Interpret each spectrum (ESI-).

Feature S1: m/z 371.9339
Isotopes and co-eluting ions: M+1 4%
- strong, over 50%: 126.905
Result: Reads as inorganic or metal-containing ion. A better scan would help confirm this. Estimated probability 0.78. Elutes at 29.6 min. Energy setting: 37.

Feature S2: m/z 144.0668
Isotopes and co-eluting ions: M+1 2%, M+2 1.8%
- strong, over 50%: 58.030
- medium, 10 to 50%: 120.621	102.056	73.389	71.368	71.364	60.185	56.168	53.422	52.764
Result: Mass differences fit C2H2O to 102.056. Main product ions: 102.056 C4H8NO2-, 58.030 C2H4NO-. [M-H]- of C6H11NO3; best candidate, uncertain: 4-acetamidobutanoate, CC(=O)NCCCC(=O)O. Much of the strong signal is not assigned to this ion. Elutes at 29.6 min. Energy setting: 37.

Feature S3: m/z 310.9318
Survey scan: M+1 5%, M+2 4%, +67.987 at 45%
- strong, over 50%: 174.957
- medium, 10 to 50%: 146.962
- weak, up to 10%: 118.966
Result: Reads as inorganic or metal-containing ion. Estimated probability 0.80. Elutes at 29.6 min. Energy setting: 37.

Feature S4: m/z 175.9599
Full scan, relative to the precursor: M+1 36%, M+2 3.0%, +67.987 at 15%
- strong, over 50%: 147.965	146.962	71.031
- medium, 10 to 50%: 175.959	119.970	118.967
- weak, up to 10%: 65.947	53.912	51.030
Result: Reads as inorganic or metal-containing ion. Estimated probability 0.80. Elutes at 29.6 min. Energy setting: 37.

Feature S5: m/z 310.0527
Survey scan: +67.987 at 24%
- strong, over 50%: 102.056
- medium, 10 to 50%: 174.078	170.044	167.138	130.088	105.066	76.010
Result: No confident match or formula. Elutes at 29.7 min. Energy setting: 37.

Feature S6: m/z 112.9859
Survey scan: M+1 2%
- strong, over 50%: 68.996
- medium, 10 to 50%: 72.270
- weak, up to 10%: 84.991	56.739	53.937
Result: Mass differences fit CO2 to 68.996. C2F3O2-; most likely C2HF3O2 as [M-H]-. No structure assigned. Estimated probability 0.99. Elutes at 29.7 min. Energy setting: 37.
Chance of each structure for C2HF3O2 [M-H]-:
  Trifluoroacetic acid, O=C(O)C(F)(F)F: 0.48
  2,2-difluoro-2-hydroxyacetyl fluoride, O=C(F)C(O)(F)F: 0.18
  fluoro 2,2-difluoroacetate, O=C(OF)C(F)F: 0.03
  not listed: 0.31

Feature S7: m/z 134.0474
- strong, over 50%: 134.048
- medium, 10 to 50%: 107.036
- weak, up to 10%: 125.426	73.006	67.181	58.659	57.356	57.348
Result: Mass differences fit HCN to 107.036. [M-H]- of C5H5N5; best candidate, uncertain: Adenine, Nc1nc[nH]c2ncnc1-2. A better scan would help confirm this. Estimated probability 0.63. Elutes at 29.7 min. Energy setting: 37.
Chance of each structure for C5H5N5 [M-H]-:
  Adenine, Nc1nc[nH]c2ncnc1-2: 0.63
  1H-Pyrazolo[3,4-d]pyrimidin-4-amine, Nc1ncnc2[nH]ncc12: 0.03
  not listed: 0.34

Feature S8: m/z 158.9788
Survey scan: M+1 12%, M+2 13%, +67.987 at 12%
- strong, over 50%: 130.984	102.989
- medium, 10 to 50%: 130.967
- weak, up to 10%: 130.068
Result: Likely magnesium adduct ion: MgC3H3O6-. A better scan would help confirm this. Estimated probability 0.84. Elutes at 29.7 min. Energy setting: 37.

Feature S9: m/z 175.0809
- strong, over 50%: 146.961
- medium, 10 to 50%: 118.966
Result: Reads as inorganic or metal-containing ion. Estimated probability 0.80. The spectrum may be mixed. Elutes at 29.8 min. Energy setting: 37.

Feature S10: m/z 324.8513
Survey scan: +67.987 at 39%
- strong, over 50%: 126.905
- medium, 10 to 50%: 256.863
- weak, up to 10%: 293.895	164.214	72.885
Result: Reads as inorganic or metal-containing ion. Estimated probability 0.65. Elutes at 29.8 min. Energy setting: 37.

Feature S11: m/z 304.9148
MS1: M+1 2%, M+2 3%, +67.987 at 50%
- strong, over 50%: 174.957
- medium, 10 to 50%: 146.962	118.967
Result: Reads as inorganic or metal-containing ion. Estimated probability 0.80. Elutes at 29.8 min. Energy setting: 37.

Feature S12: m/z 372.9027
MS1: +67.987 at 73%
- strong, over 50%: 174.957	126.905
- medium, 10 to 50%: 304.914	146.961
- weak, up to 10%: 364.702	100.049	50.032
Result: Reads as inorganic or metal-containing ion. Estimated probability 0.80. Elutes at 29.8 min. Energy setting: 37.

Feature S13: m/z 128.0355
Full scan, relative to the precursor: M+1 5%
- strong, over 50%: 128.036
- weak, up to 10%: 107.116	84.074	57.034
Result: The ion is C5H6NO3-. Elutes at 29.9 min. Energy setting: 37.

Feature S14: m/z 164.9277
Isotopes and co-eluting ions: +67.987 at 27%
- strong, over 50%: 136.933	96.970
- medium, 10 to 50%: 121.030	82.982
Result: Reads as inorganic or metal-containing ion. Estimated probability 0.65. Elutes at 29.9 min. Energy setting: 37.

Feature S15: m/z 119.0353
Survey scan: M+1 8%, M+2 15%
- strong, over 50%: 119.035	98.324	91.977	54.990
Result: The ion is C4H7O4-. A better scan would help confirm this. Much of the strong signal is not assigned to this ion. Elutes at 29.9 min. Energy setting: 37.

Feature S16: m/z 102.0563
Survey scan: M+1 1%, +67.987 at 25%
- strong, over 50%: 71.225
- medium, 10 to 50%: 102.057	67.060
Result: The ion is C4H8NO2-. Possibly formed in the source. Much of the strong signal is not assigned to this ion. Elutes at 29.9 min. Energy setting: 37.

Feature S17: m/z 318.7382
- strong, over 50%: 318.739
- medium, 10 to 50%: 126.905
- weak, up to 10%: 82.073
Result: Reads as inorganic or metal-containing ion. Estimated probability 0.65. Elutes at 29.9 min. Energy setting: 37.

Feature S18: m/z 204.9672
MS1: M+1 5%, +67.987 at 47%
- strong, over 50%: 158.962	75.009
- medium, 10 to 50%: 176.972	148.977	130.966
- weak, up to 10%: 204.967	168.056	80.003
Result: Reads as inorganic or metal-containing ion. Estimated probability 0.80. Elutes at 29.9 min. Energy setting: 37.

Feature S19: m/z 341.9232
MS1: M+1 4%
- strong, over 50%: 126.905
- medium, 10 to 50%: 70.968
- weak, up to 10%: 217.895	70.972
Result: Reads as inorganic or metal-containing ion. Estimated probability 0.65. Elutes at 29.9 min. Energy setting: 37.

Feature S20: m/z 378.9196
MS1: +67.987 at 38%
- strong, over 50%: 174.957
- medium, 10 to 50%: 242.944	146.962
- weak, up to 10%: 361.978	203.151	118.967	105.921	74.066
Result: Reads as inorganic or metal-containing ion. Estimated probability 0.80. Elutes at 29.9 min. Energy setting: 37.

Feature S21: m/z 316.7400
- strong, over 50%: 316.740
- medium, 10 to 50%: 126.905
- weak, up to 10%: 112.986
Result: Reads as inorganic or metal-containing ion. Estimated probability 0.65. Elutes at 29.9 min. Energy setting: 37.

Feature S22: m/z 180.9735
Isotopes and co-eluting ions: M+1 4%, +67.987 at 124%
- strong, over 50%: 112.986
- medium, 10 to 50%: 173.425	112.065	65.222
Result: [M-H+HCOONa]- of C2HF3O2; best candidate, uncertain: Trifluoroacetic acid, O=C(O)C(F)(F)F. Another ion of the same compound would help confirm this. Estimated probability 0.62. Elutes at 29.9 min. Energy setting: 37.

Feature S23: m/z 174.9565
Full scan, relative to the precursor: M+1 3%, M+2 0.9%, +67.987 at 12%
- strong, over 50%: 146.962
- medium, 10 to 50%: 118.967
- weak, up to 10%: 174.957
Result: Reads as inorganic or metal-containing ion. Estimated probability 0.80. Elutes at 30.0 min. Energy setting: 37.

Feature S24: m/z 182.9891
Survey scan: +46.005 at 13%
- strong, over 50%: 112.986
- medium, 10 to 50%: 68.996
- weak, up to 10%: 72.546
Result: The ion is C3HF6O2-. Estimated probability 0.95. Elutes at 30.0 min. Energy setting: 37.

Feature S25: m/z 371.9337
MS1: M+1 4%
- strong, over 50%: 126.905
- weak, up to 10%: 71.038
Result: Reads as inorganic or metal-containing ion. A better scan would help confirm this. Estimated probability 0.78. Elutes at 30.0 min. Energy setting: 37.

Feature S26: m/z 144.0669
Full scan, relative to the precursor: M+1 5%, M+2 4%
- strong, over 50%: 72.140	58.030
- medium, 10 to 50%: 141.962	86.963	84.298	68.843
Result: C6H10NO3-; most likely C6H11NO3 as [M-H]-. No structure assigned. Much of the strong signal is not assigned to this ion. Elutes at 30.0 min. Energy setting: 37.

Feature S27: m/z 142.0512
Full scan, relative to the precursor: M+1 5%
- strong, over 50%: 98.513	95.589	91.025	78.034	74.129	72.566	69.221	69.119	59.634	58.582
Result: The ion is C6H8NO3-. Another ion of the same compound would help confirm this. Much of the strong signal is not assigned to this ion. Elutes at 30.0 min. Energy setting: 37.

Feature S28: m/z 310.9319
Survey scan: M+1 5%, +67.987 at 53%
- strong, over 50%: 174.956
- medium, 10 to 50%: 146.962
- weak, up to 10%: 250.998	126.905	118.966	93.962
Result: Reads as inorganic or metal-containing ion. Estimated probability 0.80. Elutes at 30.0 min. Energy setting: 37.

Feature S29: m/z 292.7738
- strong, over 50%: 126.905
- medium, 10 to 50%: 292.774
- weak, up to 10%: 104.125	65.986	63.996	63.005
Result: Reads as inorganic or metal-containing ion. Estimated probability 0.65. Elutes at 30.0 min. Energy setting: 37.

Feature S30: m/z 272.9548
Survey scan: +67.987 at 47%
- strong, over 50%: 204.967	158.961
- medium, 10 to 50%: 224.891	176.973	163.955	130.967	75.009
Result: Reads as inorganic or metal-containing ion. Estimated probability 0.80. Elutes at 30.0 min. Energy setting: 37.

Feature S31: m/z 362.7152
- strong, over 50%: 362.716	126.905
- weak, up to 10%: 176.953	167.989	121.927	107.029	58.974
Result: Reads as inorganic or metal-containing ion. Estimated probability 0.65. Elutes at 30.1 min. Energy setting: 37.

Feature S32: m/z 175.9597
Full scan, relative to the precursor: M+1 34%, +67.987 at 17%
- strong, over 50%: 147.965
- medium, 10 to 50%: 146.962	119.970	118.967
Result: Reads as inorganic or metal-containing ion. Estimated probability 0.80. Elutes at 30.1 min. Energy setting: 37.

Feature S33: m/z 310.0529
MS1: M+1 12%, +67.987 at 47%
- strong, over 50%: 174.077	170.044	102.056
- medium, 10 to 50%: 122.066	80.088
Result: Ranked ion formulas (unconfirmed): C8H12N3O10-, score 0.13. Elutes at 30.1 min. Energy setting: 37.

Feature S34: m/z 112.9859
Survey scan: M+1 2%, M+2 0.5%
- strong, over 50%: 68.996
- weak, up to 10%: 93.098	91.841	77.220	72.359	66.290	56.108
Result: Mass differences fit CO2 to 68.996. [M-H]- of C2HF3O2, probably Trifluoroacetic acid, O=C(O)C(F)(F)F. A better scan would help confirm this. Estimated probability 0.77. Elutes at 30.1 min. Energy setting: 37.
Chance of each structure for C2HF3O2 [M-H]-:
  Trifluoroacetic acid, O=C(O)C(F)(F)F: 0.77
  not listed: 0.23

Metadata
Source: Mus musculus
Mass spectrometer: Thermo Q Exactive Plus Orbitrap
Treatment: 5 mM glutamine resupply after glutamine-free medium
Genotype: GLS2 knockout
Material: primary hepatocytes
Time: 60 min after glutamine
Run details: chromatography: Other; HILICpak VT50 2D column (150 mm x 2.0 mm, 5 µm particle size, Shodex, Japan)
Project: GLS2KO vs WT mouse hepatocytes
Repository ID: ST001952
